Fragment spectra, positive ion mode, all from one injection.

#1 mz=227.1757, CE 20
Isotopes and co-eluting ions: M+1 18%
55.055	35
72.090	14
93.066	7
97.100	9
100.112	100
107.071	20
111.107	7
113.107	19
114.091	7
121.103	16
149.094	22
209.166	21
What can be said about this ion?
Tentative composition C12H23N2O2+. (p = 0.75). Elutes at 342 s.
Annotated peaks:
- m/z 55.055 C4H7+
- m/z 93.066 C2H9N2O2+
- m/z 100.112 C6H14N+
- m/z 113.107 C6H13N2+
- m/z 114.091 C6H12NO+

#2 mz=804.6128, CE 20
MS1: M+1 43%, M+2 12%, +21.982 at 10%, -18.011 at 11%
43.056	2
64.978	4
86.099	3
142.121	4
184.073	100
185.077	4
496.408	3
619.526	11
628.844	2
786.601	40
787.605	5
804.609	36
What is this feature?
Ion C44H87NO9P+, likely [M+H]+ of C44H86NO9P; structure open. Class: Glycerophospholipids. (p = 0.82). Elutes at 345 s.
Annotated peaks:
- m/z 184.073 C5H15NO4P+
- m/z 786.601 C44H85NO8P+
- m/z 804.609 C44H87NO9P+ (precursor)

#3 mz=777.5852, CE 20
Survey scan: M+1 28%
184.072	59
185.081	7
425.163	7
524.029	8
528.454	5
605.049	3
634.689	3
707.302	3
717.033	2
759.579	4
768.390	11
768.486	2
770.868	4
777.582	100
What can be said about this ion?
Tentatively the lipid PC 34:1;O (C42H82NO9P, [M+H]+). What was isolated is the M+1 isotope of that ion. (p = 0.69). Elutes at 359 s.

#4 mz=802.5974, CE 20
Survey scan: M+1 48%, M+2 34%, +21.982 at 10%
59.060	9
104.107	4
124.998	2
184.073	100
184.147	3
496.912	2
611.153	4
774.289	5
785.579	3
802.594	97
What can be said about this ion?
Tentative composition C44H85NO9P+. This scan alone may not settle the call. (p = 0.70). Elutes at 360 s.
Annotated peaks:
- m/z 184.073 C5H15NO4P+
- m/z 802.594 C44H85NO9P+ (precursor)

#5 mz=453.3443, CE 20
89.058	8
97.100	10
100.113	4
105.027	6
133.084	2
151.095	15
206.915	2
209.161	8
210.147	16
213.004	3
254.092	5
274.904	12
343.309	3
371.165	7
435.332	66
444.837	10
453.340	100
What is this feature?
Precursor loses H2O to 435.332. Candidate ion formulas, none certain: C24H45N4O4+ (score 0.68, explains 52%). If right, neutral C24H44N4O4, [M+H]+. If C24H45N4O4+: main product ions: 435.332 C24H43N4O3+, 209.161 C7H21N4O3+, 100.113 C6H14N+. Elutes at 362 s.

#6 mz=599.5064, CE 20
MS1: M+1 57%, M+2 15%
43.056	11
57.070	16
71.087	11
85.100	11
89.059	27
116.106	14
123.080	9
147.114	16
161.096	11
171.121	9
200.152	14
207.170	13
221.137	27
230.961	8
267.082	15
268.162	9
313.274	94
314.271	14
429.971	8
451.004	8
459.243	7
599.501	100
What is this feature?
Small ions: 123.080 C8H11O+, 89.059 C4H9O2+, 57.070 C4H9+. Often a marker: 89.059 (polyethylene glycol unit); isomers are possible. Elutes at 363 s.

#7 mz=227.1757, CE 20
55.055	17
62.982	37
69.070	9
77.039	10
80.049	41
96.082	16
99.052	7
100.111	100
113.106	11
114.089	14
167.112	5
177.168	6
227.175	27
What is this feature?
Tentative composition C12H23N2O2+. (p = 0.55). Elutes at 364 s.
Annotated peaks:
- m/z 69.070 C5H9+
- m/z 77.039 C6H5+
- m/z 80.049 C5H6N+
- m/z 96.082 C6H10N+
- m/z 100.111 C6H14N+
- m/z 227.175 C12H23N2O2+ (precursor)

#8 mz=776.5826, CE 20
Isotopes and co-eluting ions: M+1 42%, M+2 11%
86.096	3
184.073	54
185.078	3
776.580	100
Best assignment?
Likely the lipid PC 34:1;O (C42H82NO9P, [M+H]+). (p = 0.74). Elutes at 366 s.
Annotated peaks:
- m/z 86.096 C5H12N+
- m/z 184.073 C5H15NO4P+
- m/z 776.580 C42H83NO9P+ (precursor)

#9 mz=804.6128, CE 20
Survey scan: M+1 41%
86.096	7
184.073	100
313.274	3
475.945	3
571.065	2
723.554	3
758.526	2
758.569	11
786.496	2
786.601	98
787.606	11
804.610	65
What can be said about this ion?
Ion C44H87NO9P+, likely [M+H]+ of C44H86NO9P; structure open. Class: Glycerophospholipids. (p = 0.80). Elutes at 368 s.
Annotated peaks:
- m/z 86.096 C5H12N+
- m/z 184.073 C5H15NO4P+
- m/z 758.569 C42H81NO8P+
- m/z 786.601 C44H85NO8P+
- m/z 804.610 C44H87NO9P+ (precursor)

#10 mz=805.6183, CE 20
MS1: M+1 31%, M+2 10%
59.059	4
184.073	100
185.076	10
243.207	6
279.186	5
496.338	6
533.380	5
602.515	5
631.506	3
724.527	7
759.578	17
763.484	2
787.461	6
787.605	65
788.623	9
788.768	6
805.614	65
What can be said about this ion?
Tentatively the lipid PC 36:1;O (C44H86NO9P, [M+H]+). What was isolated is the M+1 isotope of that ion. (p = 0.78). Elutes at 369 s.

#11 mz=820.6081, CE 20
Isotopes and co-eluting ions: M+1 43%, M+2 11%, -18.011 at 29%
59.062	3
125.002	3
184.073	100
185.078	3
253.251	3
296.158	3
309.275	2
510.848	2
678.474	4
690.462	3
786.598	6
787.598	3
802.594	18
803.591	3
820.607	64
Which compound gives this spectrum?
Ion C44H87NO10P+, likely [M+H]+ of C44H86NO10P; structure open. Class: Glycerophospholipids. This scan alone may not settle the call. (p = 0.80). Elutes at 369 s.
Annotated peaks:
- m/z 184.073 C5H15NO4P+
- m/z 802.594 C44H85NO9P+
- m/z 820.607 C44H87NO10P+ (precursor)

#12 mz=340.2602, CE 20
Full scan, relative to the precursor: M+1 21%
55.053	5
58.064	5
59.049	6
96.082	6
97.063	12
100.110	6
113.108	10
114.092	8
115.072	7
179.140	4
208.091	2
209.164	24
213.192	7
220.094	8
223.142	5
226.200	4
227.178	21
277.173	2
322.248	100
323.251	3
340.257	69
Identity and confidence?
Tentative composition C18H34N3O3+. The call may need more than this one scan. (p = 0.74). Elutes at 370 s.
Chance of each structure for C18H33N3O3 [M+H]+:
- O=C1CCCCCNC(=O)CCCCCNC(=O)CCCCCN1, p=0.38
- something else, p=0.62
Annotated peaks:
- m/z 59.049 C3H7O+
- m/z 96.082 C6H10N+
- m/z 113.108 C6H13N2+
- m/z 114.092 C6H12NO+
- m/z 209.164 C12H21N2O+
- m/z 322.248 C18H32N3O2+
- m/z 340.257 C18H34N3O3+ (precursor)

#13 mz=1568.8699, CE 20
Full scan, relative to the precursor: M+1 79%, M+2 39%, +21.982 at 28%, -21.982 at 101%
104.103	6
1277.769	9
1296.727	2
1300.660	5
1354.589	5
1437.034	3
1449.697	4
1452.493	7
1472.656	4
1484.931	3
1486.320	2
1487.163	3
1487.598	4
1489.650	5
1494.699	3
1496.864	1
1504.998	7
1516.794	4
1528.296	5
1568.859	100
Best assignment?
Tentative composition C73H131N3NaO31+. This ion alone may not settle the call. Elutes at 374 s.

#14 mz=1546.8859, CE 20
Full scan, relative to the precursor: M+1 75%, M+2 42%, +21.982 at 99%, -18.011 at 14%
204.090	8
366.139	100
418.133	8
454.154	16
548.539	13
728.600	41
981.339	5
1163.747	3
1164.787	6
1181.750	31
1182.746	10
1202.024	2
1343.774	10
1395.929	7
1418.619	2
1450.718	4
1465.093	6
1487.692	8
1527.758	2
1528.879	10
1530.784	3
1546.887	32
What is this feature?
Ion C73H132N3O31+, likely [M+H]+ of C73H131N3O31; structure open. Class: Sphingolipids. (p = 0.74). Elutes at 374 s.
Chance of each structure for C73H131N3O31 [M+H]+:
- GM1b d18:0/18:1, CCCCCCCCC=CCCCCCCCC(=O)NC(COC1OC(CO)C(OC2OC(CO)C(OC3OC(CO)C(O)C(OC4OC(CO)C(O)C(OC5(C(=O)O)CC(O)C(NC(C)=O)C(C(O)C(O)CO)O5)C4O)C3NC(C)=O)C(O)C2O)C(O)C1O)C(O)CCCCCCCCCCCCCCC, p=0.12
- GM1b d18:1/18:0, CCCCCCCCCCCCCC=CC(O)C(COC1OC(CO)C(OC2OC(CO)C(OC3OC(CO)C(O)C(OC4OC(CO)C(O)C(OC5(C(=O)O)CC(O)C(NC(C)=O)C(C(O)C(O)CO)O5)C4O)C3NC(C)=O)C(O)C2O)C(O)C1O)NC(=O)CCCCCCCCCCCCCCCCC, p=0.07
- GM1b d20:0/16:1, CCCCCCCCCC=CCCCCC(=O)NC(COC1OC(CO)C(OC2OC(CO)C(OC3OC(CO)C(O)C(OC4OC(CO)C(O)C(OC5(C(=O)O)CC(O)C(NC(C)=O)C(C(O)C(O)CO)O5)C4O)C3NC(C)=O)C(O)C2O)C(O)C1O)C(O)CCCCCCCCCCCCCCCCC, p=0.03
- something else, p=0.78
Annotated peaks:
- m/z 366.139 C14H24NO10+
- m/z 1164.787 C63H110N3O16+
- m/z 1343.774 C62H119O30+
- m/z 1546.887 C73H132N3O31+ (precursor)

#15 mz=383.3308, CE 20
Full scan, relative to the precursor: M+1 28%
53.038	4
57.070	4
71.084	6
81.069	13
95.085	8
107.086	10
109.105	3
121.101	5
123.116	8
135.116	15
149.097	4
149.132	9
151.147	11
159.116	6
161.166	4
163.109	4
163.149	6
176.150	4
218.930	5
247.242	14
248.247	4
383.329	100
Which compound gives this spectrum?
Small ions: 149.132 C11H17+, 135.116 C10H15+, 121.101 C9H13+, 107.086 C8H11+, 95.085 C7H11+, 81.069 C6H9+, 57.070 C4H9+, 53.038 C4H5+. Candidate ion formulas, none certain: C27H43O+ (score 0.24, explains 51%). Elutes at 377 s.

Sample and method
Study organism: Mesocricetus auratus
Acquired on: Agilent 6545 QTOF
Run details: chromatography: Reversed phase; Agilent InfinityLab Poroshell 120 EC-C18 (100 x 3mm,2.7um); material: Brain
Dataset: Advanced Lipidomics Using UHPLC-ESI-QTOF-MS/MS Reveals Novel Lipids in Hibernating Syrian Hamsters
Repository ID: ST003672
